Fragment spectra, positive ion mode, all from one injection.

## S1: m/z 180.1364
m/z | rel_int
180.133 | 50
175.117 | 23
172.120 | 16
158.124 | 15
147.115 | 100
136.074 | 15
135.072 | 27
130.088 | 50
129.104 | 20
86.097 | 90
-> Low-mass fragments fit 86.097 C5H12N+. Formula: undetermined. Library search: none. Eluted at 1.1 min.

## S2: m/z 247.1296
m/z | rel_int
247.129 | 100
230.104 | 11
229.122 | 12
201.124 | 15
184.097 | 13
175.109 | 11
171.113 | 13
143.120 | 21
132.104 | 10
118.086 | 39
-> Ion C10H19N2O5+, likely [M+H]+ of C10H18N2O5; structure open. Eluted at 1.1 min.
Structure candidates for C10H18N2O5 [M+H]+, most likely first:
gamma-glutamylvaline, CC(C)C(NC(=O)CCC(N)C(=O)O)C(=O)O (0.37)
2-amino-5-[[(1S)-1-carboxybutyl]amino]-5-oxopentanoic acid, CCCC(NC(=O)CCC(N)C(=O)O)C(=O)O (0.18)
something else (0.45)
Peak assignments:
118.086 C5H12NO2+
171.113 C8H15N2O2+ (C2H4O3 lost)
175.109 C7H15N2O3+ (C3H4O2 lost)
184.097 C9H14NO3+ (CH5NO2 lost)
201.124 C9H17N2O3+ (CH2O2 lost)
230.104 C10H16NO5+ (NH3 lost)
247.129 C10H19N2O5+ (precursor)

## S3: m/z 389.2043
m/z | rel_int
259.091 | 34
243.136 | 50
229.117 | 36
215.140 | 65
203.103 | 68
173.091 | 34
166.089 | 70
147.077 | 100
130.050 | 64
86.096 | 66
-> Ion formula probably C16H29N4O7+. This scan alone may not settle the call. Eluted at 1.1 min.
Structure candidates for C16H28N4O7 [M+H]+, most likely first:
Leu-Glu-Gln, CC(C)CC(N)C(=O)NC(CCC(=O)O)C(=O)NC(CCC(N)=O)C(=O)O (0.08)
Ile-Glu-Gln, CCC(C)C(N)C(=O)NC(CCC(=O)O)C(=O)NC(CCC(N)=O)C(=O)O (0.08)
something else (0.84)
Peak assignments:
86.096 C5H12N+
130.050 C5H8NO3+
147.077 C5H11N2O3+
173.091 C7H13N2O3+
203.103 C8H15N2O4+
215.140 C10H19N2O3+
259.091 C10H15N2O6+

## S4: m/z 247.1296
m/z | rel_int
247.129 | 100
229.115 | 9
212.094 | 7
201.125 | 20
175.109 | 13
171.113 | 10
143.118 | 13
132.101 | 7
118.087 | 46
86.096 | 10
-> Ion C10H19N2O5+, likely [M+H]+ of C10H18N2O5; structure open. Eluted at 1.1 min.
Structure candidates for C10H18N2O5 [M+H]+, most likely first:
gamma-glutamylvaline, CC(C)C(NC(=O)CCC(N)C(=O)O)C(=O)O (0.38)
2-amino-5-[[(1S)-1-carboxybutyl]amino]-5-oxopentanoic acid, CCCC(NC(=O)CCC(N)C(=O)O)C(=O)O (0.16)
something else (0.46)
Peak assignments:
86.096 C5H12N+
118.087 C5H12NO2+
132.101 C6H14NO2+
143.118 C7H15N2O+
171.113 C8H15N2O2+ (C2H4O3 lost)
175.109 C7H15N2O3+ (C3H4O2 lost)
201.125 C9H17N2O3+ (CH2O2 lost)
212.094 C10H14NO4+ (H2O + NH3 lost)
247.129 C10H19N2O5+ (precursor)

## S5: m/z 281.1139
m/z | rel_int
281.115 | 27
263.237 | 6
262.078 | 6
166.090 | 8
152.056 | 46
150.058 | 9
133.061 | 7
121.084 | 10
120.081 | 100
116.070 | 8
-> Ion formula probably C13H17N2O5+. Eluted at 1.1 min.
Structure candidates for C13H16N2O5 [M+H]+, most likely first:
H-phe-asp-oh, NC(Cc1ccccc1)C(=O)NC(CC(=O)O)C(=O)O (0.30)
Asp-Phe, NC(CC(=O)O)C(=O)NC(Cc1ccccc1)C(=O)O (0.05)
something else (0.65)
Peak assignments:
116.070 C5H10NO2+
120.081 C8H10N+
133.061 C4H9N2O3+
152.056 C4H10NO5+
281.115 C13H17N2O5+ (precursor)

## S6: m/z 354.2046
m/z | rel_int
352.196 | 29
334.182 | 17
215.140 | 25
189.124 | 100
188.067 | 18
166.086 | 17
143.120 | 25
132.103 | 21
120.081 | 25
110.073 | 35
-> Low-mass fragments fit 143.120 C7H15N2O+. Formula: undetermined. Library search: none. Eluted at 1.1 min.

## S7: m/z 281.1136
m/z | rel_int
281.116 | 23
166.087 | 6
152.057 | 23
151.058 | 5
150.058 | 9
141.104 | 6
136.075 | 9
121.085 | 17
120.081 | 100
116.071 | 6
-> Ion formula probably C13H17N2O5+. Class: Carboxylic acids and derivatives. Eluted at 1.2 min.
Structure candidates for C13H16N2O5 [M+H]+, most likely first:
H-phe-asp-oh, NC(Cc1ccccc1)C(=O)NC(CC(=O)O)C(=O)O (0.46)
something else (0.54)
Peak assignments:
116.071 C5H10NO2+
120.081 C8H10N+
136.075 C8H10NO+
141.104 C7H13N2O+
152.057 C4H10NO5+
166.087 C9H12NO2+
281.116 C13H17N2O5+ (precursor)

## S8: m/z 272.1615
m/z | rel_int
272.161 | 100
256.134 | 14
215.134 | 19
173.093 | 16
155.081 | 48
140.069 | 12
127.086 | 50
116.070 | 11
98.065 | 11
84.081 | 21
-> Ion formula probably C12H22N3O4+. This scan alone may not settle the call. Eluted at 1.2 min.
Peak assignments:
84.081 C5H10N+
116.070 C5H10NO2+
127.086 C6H11N2O+
140.069 C7H10NO2+
155.081 C7H11N2O2+
173.093 C7H13N2O3+ (C5H9NO lost)
272.161 C12H22N3O4+ (precursor)

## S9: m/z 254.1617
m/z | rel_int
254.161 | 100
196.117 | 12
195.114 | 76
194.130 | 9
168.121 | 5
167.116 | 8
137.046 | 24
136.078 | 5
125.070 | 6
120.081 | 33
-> [M+H]+ of C11H19N5O2; a weak lead is Verpacamide A, NC(N)=NCCCC1NC(=O)C2CCCN2C1=O or something close to it. Eluted at 1.2 min.
Structure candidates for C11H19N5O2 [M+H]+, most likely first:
Verpacamide A, NC(N)=NCCCC1NC(=O)C2CCCN2C1=O (0.53)
something else (0.47)
Peak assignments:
120.081 C8H10N+
125.070 C6H9N2O+
137.046 C5H5N4O+
194.130 C10H16N3O+ (CH4N2O lost)
195.114 C10H15N2O2+ (CH5N3 lost)
254.161 C11H20N5O2+ (precursor)

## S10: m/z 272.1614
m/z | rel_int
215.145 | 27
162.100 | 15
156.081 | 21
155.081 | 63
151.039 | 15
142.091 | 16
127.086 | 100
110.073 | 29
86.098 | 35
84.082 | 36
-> Low-mass fragments fit 84.082 C5H10N+. Formula candidates: C12H22N3O4+ 0.17. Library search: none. Eluted at 1.2 min.

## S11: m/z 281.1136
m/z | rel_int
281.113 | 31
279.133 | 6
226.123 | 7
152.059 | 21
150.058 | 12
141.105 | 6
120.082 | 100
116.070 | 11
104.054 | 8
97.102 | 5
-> Ion formula probably C13H17N2O5+. Eluted at 1.2 min.
Structure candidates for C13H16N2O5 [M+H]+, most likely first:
H-phe-asp-oh, NC(Cc1ccccc1)C(=O)NC(CC(=O)O)C(=O)O (0.38)
Asp-Phe, NC(CC(=O)O)C(=O)NC(Cc1ccccc1)C(=O)O (0.08)
something else (0.54)
Peak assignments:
97.102 C7H13+
116.070 C5H10NO2+
120.082 C8H10N+
281.113 C13H17N2O5+ (precursor)

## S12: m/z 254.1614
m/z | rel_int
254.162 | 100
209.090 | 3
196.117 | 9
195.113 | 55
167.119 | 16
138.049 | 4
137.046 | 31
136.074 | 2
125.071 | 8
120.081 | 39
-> [M+H]+ of C11H19N5O2; a weak lead is Verpacamide A, NC(N)=NCCCC1NC(=O)C2CCCN2C1=O or something close to it. Class: Carboxylic acids and derivatives. Eluted at 1.2 min.
Structure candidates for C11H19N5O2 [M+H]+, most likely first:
Verpacamide A, NC(N)=NCCCC1NC(=O)C2CCCN2C1=O (0.51)
something else (0.49)
Peak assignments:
120.081 C8H10N+
125.071 C6H9N2O+
137.046 C5H5N4O+
167.119 C9H15N2O+ (C2H5N3O lost)
195.113 C10H15N2O2+ (CH5N3 lost)
254.162 C11H20N5O2+ (precursor)

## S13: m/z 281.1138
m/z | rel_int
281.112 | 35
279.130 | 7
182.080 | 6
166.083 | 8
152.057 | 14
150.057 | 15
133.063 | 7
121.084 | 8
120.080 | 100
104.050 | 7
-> Ion formula probably C13H17N2O5+. Class: Carboxylic acids and derivatives. Eluted at 1.2 min.
Structure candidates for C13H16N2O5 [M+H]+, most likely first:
H-phe-asp-oh, NC(Cc1ccccc1)C(=O)NC(CC(=O)O)C(=O)O (0.37)
Asp-Phe, NC(CC(=O)O)C(=O)NC(Cc1ccccc1)C(=O)O (0.09)
something else (0.54)
Peak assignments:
104.050 C7H6N+
120.080 C8H10N+
152.057 C4H10NO5+
182.080 C9H12NO3+ (C4H5NO2 lost)
281.112 C13H17N2O5+ (precursor)

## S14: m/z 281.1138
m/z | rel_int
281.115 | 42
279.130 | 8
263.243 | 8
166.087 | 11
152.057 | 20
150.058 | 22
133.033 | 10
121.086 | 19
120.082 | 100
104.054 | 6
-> Ion formula probably C13H17N2O5+. Class: Carboxylic acids and derivatives. Eluted at 1.2 min.
Structure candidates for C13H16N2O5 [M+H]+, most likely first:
Asp-Phe, NC(CC(=O)O)C(=O)NC(Cc1ccccc1)C(=O)O (0.25)
H-phe-asp-oh, NC(Cc1ccccc1)C(=O)NC(CC(=O)O)C(=O)O (0.06)
something else (0.69)
Peak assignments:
120.082 C8H10N+
166.087 C9H12NO2+
281.115 C13H17N2O5+ (precursor)

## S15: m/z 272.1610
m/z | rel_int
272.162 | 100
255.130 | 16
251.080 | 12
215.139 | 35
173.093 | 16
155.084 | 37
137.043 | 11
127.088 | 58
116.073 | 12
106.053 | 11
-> Ion C12H22N3O4+, likely [M+H]+ of C12H21N3O4; structure open. This scan alone may not settle the call. Eluted at 1.2 min.
Peak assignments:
127.088 C6H11N2O+
173.093 C7H13N2O3+ (C5H9NO lost)
215.139 C10H19N2O3+ (C2H3NO lost)
272.162 C12H22N3O4+ (precursor)

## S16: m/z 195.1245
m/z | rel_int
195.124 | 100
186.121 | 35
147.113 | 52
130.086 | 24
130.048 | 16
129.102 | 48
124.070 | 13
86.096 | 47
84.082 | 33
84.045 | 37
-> Low-mass fragments fit 86.096 C5H12N+, 84.082 C5H10N+, 84.045 C4H6NO+. Formula: undetermined. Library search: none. Eluted at 1.2 min.

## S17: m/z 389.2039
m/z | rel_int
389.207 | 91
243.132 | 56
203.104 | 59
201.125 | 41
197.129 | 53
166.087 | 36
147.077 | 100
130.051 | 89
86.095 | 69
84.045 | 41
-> Ion formula probably C16H29N4O7+. This scan alone may not settle the call. Eluted at 1.2 min.
Structure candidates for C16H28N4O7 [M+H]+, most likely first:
Leu-Glu-Gln, CC(C)CC(N)C(=O)NC(CCC(=O)O)C(=O)NC(CCC(N)=O)C(=O)O (0.10)
Ile-Glu-Gln, CCC(C)C(N)C(=O)NC(CCC(=O)O)C(=O)NC(CCC(N)=O)C(=O)O (0.10)
something else (0.80)
Peak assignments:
84.045 C4H6NO+
86.095 C5H12N+
130.051 C5H8NO3+
147.077 C5H11N2O3+
166.087 C9H12NO2+
197.129 C10H17N2O2+
201.125 C9H17N2O3+
203.104 C8H15N2O4+
389.207 C16H29N4O7+ (precursor)

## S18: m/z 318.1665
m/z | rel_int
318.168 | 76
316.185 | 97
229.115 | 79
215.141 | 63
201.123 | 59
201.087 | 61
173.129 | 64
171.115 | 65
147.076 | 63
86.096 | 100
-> Ion C13H24N3O6+, likely [M+H]+ of C13H23N3O6; structure open. This scan alone may not settle the call. Eluted at 1.3 min.
Peak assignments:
86.096 C5H12N+
147.076 C5H11N2O3+
173.129 C8H17N2O2+
201.087 C8H13N2O4+
201.123 C9H17N2O3+
215.141 C10H19N2O3+
318.168 C13H24N3O6+ (precursor)

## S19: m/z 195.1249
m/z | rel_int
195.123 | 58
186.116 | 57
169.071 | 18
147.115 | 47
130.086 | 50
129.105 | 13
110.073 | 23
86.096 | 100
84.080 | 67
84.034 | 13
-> Low-mass fragments fit 86.096 C5H12N+, 84.080 C5H10N+. Formula: undetermined. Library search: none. Eluted at 1.3 min.

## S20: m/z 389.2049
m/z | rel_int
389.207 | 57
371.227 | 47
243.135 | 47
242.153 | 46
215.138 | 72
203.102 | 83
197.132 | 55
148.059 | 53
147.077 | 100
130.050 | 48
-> Ion formula probably C16H29N4O7+. This scan alone may not settle the call. Eluted at 1.3 min.
Structure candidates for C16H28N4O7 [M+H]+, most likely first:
Leu-Glu-Gln, CC(C)CC(N)C(=O)NC(CCC(=O)O)C(=O)NC(CCC(N)=O)C(=O)O (0.09)
Ile-Glu-Gln, CCC(C)C(N)C(=O)NC(CCC(=O)O)C(=O)NC(CCC(N)=O)C(=O)O (0.09)
something else (0.82)
Peak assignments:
130.050 C5H8NO3+
147.077 C5H11N2O3+
148.059 C5H10NO4+
203.102 C8H15N2O4+
215.138 C10H19N2O3+
243.135 C11H19N2O4+
389.207 C16H29N4O7+ (precursor)

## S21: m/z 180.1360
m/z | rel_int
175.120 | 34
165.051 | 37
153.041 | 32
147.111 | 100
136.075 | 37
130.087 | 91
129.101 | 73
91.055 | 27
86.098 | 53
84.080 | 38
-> Low-mass fragments fit 86.098 C5H12N+, 84.080 C5H10N+. Formula: undetermined. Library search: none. Eluted at 1.3 min.

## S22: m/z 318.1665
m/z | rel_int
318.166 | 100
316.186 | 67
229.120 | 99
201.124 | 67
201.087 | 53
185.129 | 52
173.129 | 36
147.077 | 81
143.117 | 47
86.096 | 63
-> Ion formula probably C13H24N3O6+. Eluted at 1.3 min.
Structure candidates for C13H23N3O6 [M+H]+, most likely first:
Val-Glu-Ala, CC(NC(=O)C(CCC(=O)O)NC(=O)C(N)C(C)C)C(=O)O (0.07)
Gly-Leu-Glu, CC(C)CC(NC(=O)CN)C(=O)NC(CCC(=O)O)C(=O)O (0.05)
CC(C)C(NC(=O)C(N)CCC(=O)O)C(=O)NCCC(=O)O (0.03)
something else (0.85)
Peak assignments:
86.096 C5H12N+
143.117 C7H15N2O+
147.077 C5H11N2O3+
173.129 C8H17N2O2+
185.129 C9H17N2O2+
201.087 C8H13N2O4+
201.124 C9H17N2O3+
229.120 C10H17N2O4+ (C3H7NO2 lost)
318.166 C13H24N3O6+ (precursor)

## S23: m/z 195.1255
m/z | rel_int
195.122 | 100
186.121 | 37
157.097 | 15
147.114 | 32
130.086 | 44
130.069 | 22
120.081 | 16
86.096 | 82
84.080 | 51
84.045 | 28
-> Low-mass fragments fit 86.096 C5H12N+, 84.045 C4H6NO+. Formula candidates: C9H15N4O+ 0.39. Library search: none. Eluted at 1.3 min.

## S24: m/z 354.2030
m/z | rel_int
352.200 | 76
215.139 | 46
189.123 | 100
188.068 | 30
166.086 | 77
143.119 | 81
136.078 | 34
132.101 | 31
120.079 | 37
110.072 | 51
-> Formula candidates: C17H28N3O5+ 0.08. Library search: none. Eluted at 1.3 min.

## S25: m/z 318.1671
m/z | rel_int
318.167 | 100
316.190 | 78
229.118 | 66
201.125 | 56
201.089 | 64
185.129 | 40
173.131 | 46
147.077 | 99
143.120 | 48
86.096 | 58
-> Ion C13H24N3O6+, likely [M+H]+ of C13H23N3O6; structure open. This scan alone may not settle the call. Eluted at 1.3 min.
Peak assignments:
86.096 C5H12N+
147.077 C5H11N2O3+
185.129 C9H17N2O2+
201.125 C9H17N2O3+
229.118 C10H17N2O4+ (C3H7NO2 lost)
318.167 C13H24N3O6+ (precursor)

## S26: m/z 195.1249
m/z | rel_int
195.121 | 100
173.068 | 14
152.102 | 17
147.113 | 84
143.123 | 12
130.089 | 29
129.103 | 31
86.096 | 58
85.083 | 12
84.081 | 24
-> Low-mass fragments fit 86.096 C5H12N+, 84.081 C5H10N+. Formula: undetermined. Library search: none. Eluted at 1.3 min.

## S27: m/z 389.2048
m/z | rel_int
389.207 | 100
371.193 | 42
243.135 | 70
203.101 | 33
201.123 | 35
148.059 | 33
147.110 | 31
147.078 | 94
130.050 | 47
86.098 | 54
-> Ion formula probably C16H29N4O7+. This scan alone may not settle the call. Eluted at 1.3 min.
Structure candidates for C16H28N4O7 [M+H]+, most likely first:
Leu-Glu-Gln, CC(C)CC(N)C(=O)NC(CCC(=O)O)C(=O)NC(CCC(N)=O)C(=O)O (0.09)
Ile-Glu-Gln, CCC(C)C(N)C(=O)NC(CCC(=O)O)C(=O)NC(CCC(N)=O)C(=O)O (0.09)
something else (0.82)
Peak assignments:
86.098 C5H12N+
130.050 C5H8NO3+
201.123 C9H17N2O3+
203.101 C8H15N2O4+
243.135 C11H19N2O4+
371.193 C16H27N4O6+ (H2O lost)
389.207 C16H29N4O7+ (precursor)

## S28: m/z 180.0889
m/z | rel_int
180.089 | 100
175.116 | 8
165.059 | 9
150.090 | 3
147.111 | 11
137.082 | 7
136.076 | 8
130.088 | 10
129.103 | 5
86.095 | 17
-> Precursor loses HNCO to 137.082. Low-mass fragments fit 130.088 C6H12NO2+, 86.095 C5H12N+. Formula: undetermined. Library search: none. Eluted at 1.3 min.

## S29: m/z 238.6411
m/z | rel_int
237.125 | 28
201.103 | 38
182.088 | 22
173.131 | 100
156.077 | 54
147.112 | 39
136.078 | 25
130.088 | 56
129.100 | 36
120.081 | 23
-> Formula: undetermined. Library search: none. Eluted at 1.3 min.

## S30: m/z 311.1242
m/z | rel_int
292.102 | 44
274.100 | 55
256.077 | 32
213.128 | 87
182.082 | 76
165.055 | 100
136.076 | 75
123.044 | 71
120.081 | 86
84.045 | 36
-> Likely Glutamyltyrosine, NC(CCC(=O)NC(Cc1ccc(O)cc1)C(=O)O)C(=O)O or a close isomer (C14H18N2O6, [M+H]+). Class: Carboxylic acids and derivatives. Eluted at 1.3 min.
Structure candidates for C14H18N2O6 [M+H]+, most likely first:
Glutamyltyrosine, NC(CCC(=O)NC(Cc1ccc(O)cc1)C(=O)O)C(=O)O (0.30)
alpha-Glutamyl-Tyrosine, NC(CCC(=O)O)C(=O)NC(Cc1ccc(O)cc1)C(=O)O (0.17)
something else (0.53)
Peak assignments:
84.045 C4H6NO+
120.081 C8H10N+
123.044 C7H7O2+
136.076 C8H10NO+
165.055 C9H9O3+
182.082 C9H12NO3+

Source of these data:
Organism or sample type: Mus musculus
Acquired on: maXis
Study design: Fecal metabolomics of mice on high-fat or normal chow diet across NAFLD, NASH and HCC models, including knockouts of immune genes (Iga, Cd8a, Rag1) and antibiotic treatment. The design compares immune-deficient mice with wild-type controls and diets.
Material: feces
Antibiotics: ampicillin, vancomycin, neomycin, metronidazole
Health: NASH, obesity, HCC,CD8KO, ABX
Extract: ethanol-water (9:1)
Strain: C57Bl/6
Genotype: Cd8a knockout
Time: 11 months
Treatment: high-fat diet
Method: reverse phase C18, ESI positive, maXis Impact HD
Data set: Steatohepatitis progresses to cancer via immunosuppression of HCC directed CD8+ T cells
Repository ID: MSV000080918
